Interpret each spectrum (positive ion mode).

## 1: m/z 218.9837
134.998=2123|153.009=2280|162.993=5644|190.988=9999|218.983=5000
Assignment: Likely calcium adduct ion: CaC8H5NO4+. Retention 83 s.

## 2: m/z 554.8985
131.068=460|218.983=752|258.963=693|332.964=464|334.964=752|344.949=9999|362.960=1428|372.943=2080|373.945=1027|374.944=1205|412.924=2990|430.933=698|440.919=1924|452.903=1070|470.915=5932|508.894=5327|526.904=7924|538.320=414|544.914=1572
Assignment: Reads as inorganic or metal-containing ion. Retention 83 s.

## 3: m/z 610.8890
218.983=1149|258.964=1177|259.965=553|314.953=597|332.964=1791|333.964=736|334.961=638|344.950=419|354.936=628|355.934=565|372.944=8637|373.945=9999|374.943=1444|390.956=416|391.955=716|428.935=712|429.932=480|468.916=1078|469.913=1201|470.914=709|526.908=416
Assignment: Reads as inorganic or metal-containing ion. Retention 84 s.

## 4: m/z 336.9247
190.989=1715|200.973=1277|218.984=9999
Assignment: Reads as inorganic or metal-containing ion. Retention 84 s.

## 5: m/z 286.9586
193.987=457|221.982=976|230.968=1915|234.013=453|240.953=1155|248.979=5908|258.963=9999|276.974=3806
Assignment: Reads as inorganic or metal-containing ion. Retention 84 s.

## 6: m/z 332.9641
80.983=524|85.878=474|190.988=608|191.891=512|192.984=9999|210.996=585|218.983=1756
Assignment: Reads as inorganic or metal-containing ion. Retention 84 s.

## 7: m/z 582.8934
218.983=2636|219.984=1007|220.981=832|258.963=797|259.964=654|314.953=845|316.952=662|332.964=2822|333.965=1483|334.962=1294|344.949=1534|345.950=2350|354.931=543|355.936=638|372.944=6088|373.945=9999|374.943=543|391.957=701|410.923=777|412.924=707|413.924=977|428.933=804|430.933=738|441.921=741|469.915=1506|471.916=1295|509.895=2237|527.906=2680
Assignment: Reads as inorganic or metal-containing ion. Retention 85 s.

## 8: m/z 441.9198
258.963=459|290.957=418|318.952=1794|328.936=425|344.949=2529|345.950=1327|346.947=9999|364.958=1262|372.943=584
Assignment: Reads as inorganic or metal-containing ion. Retention 85 s.

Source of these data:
Organism: Sorghum bicolor
MS platform: Orbitrap Fusion
Material: root
Method: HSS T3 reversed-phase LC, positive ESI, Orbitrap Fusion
Strain: accession PI56
Dataset: Sorghum Root Metabolomics
Tags: Sorghum, root, plant
MassIVE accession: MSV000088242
